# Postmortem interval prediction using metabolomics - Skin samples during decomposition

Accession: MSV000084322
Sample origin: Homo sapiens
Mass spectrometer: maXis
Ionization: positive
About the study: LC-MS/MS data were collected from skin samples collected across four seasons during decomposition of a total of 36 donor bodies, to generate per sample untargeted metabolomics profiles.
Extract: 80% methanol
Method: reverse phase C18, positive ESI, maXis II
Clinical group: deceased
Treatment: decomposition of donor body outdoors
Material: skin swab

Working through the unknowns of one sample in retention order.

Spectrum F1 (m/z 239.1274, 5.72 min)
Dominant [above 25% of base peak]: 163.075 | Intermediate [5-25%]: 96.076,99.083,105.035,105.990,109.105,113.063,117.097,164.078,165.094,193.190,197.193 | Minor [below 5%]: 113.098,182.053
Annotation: Likely formula C13H18O4 ([M+H]+, ion C13H19O4+). Class: Benzene and substituted derivatives. A better scan would help confirm this.
Peaks:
163.075: C10H11O2+ loss of C3H8O2

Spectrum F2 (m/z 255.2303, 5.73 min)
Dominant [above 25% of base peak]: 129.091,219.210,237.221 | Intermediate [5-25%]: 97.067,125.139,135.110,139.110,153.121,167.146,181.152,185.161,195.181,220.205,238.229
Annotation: Composition C16H31O2+; not identified further.

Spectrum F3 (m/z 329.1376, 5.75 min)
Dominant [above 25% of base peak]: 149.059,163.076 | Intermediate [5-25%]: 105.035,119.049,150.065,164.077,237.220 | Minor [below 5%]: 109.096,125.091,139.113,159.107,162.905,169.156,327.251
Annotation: Tentatively 2-(2-benzoyloxyethoxy)ethyl 4-methylbenzoate, Cc1ccc(C(=O)OCCOCCOC(=O)c2ccccc2)cc1 (C19H20O5, [M+H]+). Class: Benzene and substituted derivatives.
Structure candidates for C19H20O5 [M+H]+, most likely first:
58% 2-(2-benzoyloxyethoxy)ethyl 4-methylbenzoate, Cc1ccc(C(=O)OCCOCCOC(=O)c2ccccc2)cc1
42% other
Peaks:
163.076: C10H11O2+ loss of C9H10O3
149.059: C9H9O2+ loss of C10H12O3
139.113: C9H15O+ loss of C10H6O4
119.049: C8H7O+
105.035: C7H5O+

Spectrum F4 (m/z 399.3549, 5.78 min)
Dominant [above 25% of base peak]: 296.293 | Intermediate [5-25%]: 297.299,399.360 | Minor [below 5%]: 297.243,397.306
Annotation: Likely pendecamaine, CCCCCCCCCCCCCCCC(=O)NCCC[N+](C)(C)CC(=O)[O-] or a close isomer (C23H46N2O3, [M+H]+).
Structure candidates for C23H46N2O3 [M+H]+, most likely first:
76% pendecamaine, CCCCCCCCCCCCCCCC(=O)NCCC[N+](C)(C)CC(=O)[O-]
24% other
Peaks:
399.360: precursor
296.293: C19H38NO+ loss of C4H9NO2

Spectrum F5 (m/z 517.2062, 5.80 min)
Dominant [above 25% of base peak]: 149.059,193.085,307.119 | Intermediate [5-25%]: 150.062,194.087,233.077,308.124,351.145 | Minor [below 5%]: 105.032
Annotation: Best ion formula, uncertain: C27H33O10+. Class: Benzene and substituted derivatives. A better scan would help confirm this.
Structure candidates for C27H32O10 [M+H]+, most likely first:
12% O=C(CCCC(=O)OCCOCCOC(=O)c1ccccc1)OCCOCCOC(=O)c1ccccc1 (in silico)
3% CC(C)(C(=O)OCCOCCOC(=O)c1ccccc1)C(=O)OCCOCCOC(=O)c1ccccc1 (in silico)
85% other
Peaks:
351.145: C18H23O7+ loss of C9H10O3
307.119: C16H19O6+
193.085: C11H13O3+
149.059: C9H9O2+
105.032: C7H5O+

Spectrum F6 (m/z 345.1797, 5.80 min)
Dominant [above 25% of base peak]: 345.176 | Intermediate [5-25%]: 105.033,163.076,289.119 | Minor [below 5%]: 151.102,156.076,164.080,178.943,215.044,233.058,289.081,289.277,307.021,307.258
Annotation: Mass differences fit C4H8 to 289.119. Ranked ion formulas (unconfirmed): C19H25N2O4+, score 0.32.

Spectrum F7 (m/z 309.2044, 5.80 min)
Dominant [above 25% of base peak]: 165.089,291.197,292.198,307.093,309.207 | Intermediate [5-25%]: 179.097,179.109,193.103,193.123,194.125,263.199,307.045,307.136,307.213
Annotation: Best ion formula, uncertain: C18H29O4+.

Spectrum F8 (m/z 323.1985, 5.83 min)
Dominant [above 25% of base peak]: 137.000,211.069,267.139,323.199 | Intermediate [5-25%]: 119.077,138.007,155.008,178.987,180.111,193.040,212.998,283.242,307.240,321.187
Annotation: Best ion formula, uncertain: C15H32O5P+. A better scan would help confirm this.

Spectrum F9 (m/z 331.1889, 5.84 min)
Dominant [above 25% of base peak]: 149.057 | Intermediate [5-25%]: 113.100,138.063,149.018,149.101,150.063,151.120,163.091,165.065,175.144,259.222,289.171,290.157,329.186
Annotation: Best ion formula, uncertain: C18H28NaO4+. A better scan would help confirm this.

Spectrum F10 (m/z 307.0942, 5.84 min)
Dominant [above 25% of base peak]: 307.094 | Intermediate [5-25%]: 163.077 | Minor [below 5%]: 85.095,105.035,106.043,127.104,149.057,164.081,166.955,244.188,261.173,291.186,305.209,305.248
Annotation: Best ion formula, uncertain: C17H16NaO4+. A better scan would help confirm this.
Structure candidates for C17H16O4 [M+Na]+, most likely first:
17% CC(COC(=O)c1ccccc1)OC(=O)c1ccccc1
10% 3-benzoyloxypropyl benzoate, O=C(OCCCOC(=O)c1ccccc1)c1ccccc1
73% other
Peaks:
307.094: precursor
163.077: C10H11O2+ loss of C7H5NaO2
149.057: C7H10NaO2+ loss of C10H6O2
105.035: C7H5O+

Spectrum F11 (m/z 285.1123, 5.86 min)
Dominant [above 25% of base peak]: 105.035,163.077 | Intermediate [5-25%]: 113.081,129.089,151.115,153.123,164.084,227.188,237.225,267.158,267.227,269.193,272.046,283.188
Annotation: Likely formula C17H16O4 ([M+H]+, ion C17H17O4+).

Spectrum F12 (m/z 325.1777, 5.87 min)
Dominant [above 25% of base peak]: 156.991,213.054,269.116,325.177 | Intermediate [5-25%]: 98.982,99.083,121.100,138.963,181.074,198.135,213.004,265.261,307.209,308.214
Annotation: Best ion formula, uncertain: C14H30O6P+.
Structure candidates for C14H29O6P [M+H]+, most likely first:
29% butyl dibutoxyphosphorylmethyl carbonate, CCCCOC(=O)OCP(=O)(OCCCC)OCCCC
71% other
Peaks:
325.177: precursor
269.116: C10H22O6P+ loss of C4H8
213.054: C6H14O6P+ loss of C8H16
156.991: C2H6O6P+ loss of C12H24
121.100: C9H13+

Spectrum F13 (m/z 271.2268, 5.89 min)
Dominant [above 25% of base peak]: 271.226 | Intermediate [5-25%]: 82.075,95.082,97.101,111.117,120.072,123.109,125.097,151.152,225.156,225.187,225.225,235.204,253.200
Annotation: Best ion formula, uncertain: C16H31O3+.

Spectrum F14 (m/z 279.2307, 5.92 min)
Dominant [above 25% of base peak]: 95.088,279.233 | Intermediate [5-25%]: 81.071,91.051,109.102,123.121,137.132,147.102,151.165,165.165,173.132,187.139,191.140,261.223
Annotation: Composition C18H31O2+; not identified further.

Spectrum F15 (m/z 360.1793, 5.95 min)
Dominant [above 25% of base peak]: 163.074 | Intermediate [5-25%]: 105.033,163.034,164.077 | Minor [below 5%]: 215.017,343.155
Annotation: Tentatively Di(propylene glycol) dibenzoate, CC(COCC(C)OC(=O)c1ccccc1)OC(=O)c1ccccc1 (C20H22O5, [M+NH4]+). Class: Benzene and substituted derivatives.
Structure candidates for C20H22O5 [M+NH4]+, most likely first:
62% Di(propylene glycol) dibenzoate, CC(COCC(C)OC(=O)c1ccccc1)OC(=O)c1ccccc1
14% 2-(2-benzoyloxypropoxy)propyl benzoate, CC(COC(=O)c1ccccc1)OCC(C)OC(=O)c1ccccc1
6% 2-(1-benzoyloxypropan-2-yloxy)propyl benzoate, CC(COC(=O)c1ccccc1)OC(C)COC(=O)c1ccccc1
4% 3-(3-benzoyloxypropoxy)propyl benzoate, O=C(OCCCOCCCOC(=O)c1ccccc1)c1ccccc1
14% other
Peaks:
163.074: C10H11O2+ loss of C10H15NO3
105.033: C7H5O+

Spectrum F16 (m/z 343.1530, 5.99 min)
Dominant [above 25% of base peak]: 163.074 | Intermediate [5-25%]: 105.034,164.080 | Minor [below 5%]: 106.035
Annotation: Tentatively Di(propylene glycol) dibenzoate, CC(COCC(C)OC(=O)c1ccccc1)OC(=O)c1ccccc1 (C20H22O5, [M+H]+).
Structure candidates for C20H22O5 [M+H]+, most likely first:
61% Di(propylene glycol) dibenzoate, CC(COCC(C)OC(=O)c1ccccc1)OC(=O)c1ccccc1
11% 2-(2-benzoyloxypropoxy)propyl benzoate, CC(COC(=O)c1ccccc1)OCC(C)OC(=O)c1ccccc1
10% 3-(3-benzoyloxypropoxy)propyl benzoate, O=C(OCCCOCCCOC(=O)c1ccccc1)c1ccccc1
9% 2-(1-benzoyloxypropan-2-yloxy)propyl benzoate, CC(COC(=O)c1ccccc1)OC(C)COC(=O)c1ccccc1
9% other
Peaks:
163.074: C10H11O2+ loss of C10H12O3
105.034: C7H5O+

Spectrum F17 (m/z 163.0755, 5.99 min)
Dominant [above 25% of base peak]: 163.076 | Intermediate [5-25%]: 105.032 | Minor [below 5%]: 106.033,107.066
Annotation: Best ion formula, uncertain: C10H11O2+. May be an in-source fragment.
Peaks:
163.076: precursor
105.032: C7H5O+ loss of C3H6O

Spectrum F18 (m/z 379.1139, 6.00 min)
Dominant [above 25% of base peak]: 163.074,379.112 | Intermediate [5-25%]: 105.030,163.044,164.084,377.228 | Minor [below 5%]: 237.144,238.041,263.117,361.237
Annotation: Best ion formula, uncertain: C20H20NaO6+. A better scan would help confirm this.
Peaks:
379.112: precursor
105.030: C5H6NaO+

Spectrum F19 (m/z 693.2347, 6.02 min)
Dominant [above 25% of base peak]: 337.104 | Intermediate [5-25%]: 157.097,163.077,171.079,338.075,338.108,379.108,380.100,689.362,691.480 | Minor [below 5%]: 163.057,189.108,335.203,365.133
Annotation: No annotation.

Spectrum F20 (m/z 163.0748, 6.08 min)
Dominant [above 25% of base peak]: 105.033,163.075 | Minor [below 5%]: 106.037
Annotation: Composition C10H11O2+; not identified further.
Structure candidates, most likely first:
38% Allyl benzoate, C=CCOC(=O)c1ccccc1 as [M+H]+
11% Benzoylacetone, CC(=O)CC(=O)c1ccccc1 as [M+H]+
6% 3-hydroxypropyl benzoate, O=C(OCCCO)c1ccccc1 as [M+H-H2O]+
45% other
Peaks:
163.075: precursor
105.033: C7H5O+ loss of C3H6O

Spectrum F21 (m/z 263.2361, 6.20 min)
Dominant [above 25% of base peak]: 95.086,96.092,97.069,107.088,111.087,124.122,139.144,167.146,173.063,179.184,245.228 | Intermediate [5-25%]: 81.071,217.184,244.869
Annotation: Mass differences fit H2O to 245.228. Low-mass fragments fit 95.086 C7H11+, 81.071 C6H9+.

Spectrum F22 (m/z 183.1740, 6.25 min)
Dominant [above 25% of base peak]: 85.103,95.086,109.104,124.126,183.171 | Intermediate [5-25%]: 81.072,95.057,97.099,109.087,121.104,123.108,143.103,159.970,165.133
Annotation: Composition C12H23O+; not identified further. A better scan would help confirm this. Some main peaks are unassigned, so the spectrum may be mixed.

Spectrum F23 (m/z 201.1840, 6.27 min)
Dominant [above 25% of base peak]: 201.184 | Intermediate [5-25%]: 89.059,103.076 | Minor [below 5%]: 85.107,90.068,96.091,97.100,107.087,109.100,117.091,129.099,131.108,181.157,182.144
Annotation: Likely formula C12H24O2 ([M+H]+, ion C12H25O2+).
Structure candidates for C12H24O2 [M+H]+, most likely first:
24% Dodecanoic acid, CCCCCCCCCCCC(=O)O
16% Decyl acetate, CCCCCCCCCCOC(C)=O
60% other
Peaks:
201.184: precursor
131.108: C7H15O2+ loss of C5H10
117.091: C6H13O2+ loss of C6H12
109.100: C8H13+ loss of C4H12O2
107.087: C8H11+ loss of C4H14O2
103.076: C5H11O2+ loss of C7H14
97.100: C7H13+ loss of C5H12O2

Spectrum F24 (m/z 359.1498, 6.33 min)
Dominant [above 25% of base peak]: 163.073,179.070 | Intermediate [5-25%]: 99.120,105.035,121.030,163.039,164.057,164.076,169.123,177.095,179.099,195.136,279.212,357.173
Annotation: Composition C20H23O6+; not identified further. A better scan would help confirm this. Some main peaks are unassigned, so the spectrum may be mixed.

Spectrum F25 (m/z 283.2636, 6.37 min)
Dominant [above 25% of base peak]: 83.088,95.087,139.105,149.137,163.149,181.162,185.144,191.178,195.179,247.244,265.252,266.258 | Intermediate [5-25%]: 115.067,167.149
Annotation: Composition C18H35O2+; not identified further. Some main peaks are unassigned, so the spectrum may be mixed.

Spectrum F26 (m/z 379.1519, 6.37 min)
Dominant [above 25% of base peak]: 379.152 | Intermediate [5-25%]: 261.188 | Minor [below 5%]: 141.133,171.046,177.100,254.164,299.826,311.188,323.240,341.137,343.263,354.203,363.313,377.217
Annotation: Best ion formula, uncertain: C21H24NaO5+. This ion alone may not settle the call.

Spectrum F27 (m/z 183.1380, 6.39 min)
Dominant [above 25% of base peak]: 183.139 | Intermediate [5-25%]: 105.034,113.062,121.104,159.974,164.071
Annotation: Best ion formula, uncertain: C11H19O2+. A better scan would help confirm this.

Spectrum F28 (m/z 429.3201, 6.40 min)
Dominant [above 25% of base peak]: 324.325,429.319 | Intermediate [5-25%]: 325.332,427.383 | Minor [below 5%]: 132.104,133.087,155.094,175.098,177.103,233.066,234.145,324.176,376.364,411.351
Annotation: Best ion formula, uncertain: C22H46NaO6+. This ion alone may not settle the call.

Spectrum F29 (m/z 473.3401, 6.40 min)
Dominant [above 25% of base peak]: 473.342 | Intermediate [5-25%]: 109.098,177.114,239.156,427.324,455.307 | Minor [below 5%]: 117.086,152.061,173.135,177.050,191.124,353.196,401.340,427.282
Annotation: Best ion formula, uncertain: C24H50NaO7+. This ion alone may not settle the call.
